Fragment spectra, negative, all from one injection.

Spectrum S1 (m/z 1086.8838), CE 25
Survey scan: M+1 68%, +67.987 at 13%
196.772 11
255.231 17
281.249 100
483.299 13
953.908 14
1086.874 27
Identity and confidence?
Likely the lipid PC 58:5 (C66H122NO8P, [M-H]-). It comes off at 16.9 min.
Peak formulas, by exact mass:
  281.249: C18H33O2-
  483.299: C29H41NO5-•
  1086.874: precursor

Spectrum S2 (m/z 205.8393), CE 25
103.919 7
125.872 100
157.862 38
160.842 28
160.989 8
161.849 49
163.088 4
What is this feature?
Reads as inorganic or metal-containing ion. It comes off at 16.9 min.

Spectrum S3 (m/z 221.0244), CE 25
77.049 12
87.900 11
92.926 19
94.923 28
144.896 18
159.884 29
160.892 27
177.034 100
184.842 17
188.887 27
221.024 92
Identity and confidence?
Reads as inorganic or metal-containing ion. The spectrum may be mixed. It comes off at 16.9 min.

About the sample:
Instrument: Thermo Q Exactive Orbitrap
Sample: method: negative ion mode; run type: pooled QC; sample source: Renal cancer cells (RCC4) Factor Value[Ion; chromatography: Reversed phase; ACQUITY UPLC CSH C18 (150 x 2.1mm,1.7um); material: Renal cancer cells (RCC4)
Data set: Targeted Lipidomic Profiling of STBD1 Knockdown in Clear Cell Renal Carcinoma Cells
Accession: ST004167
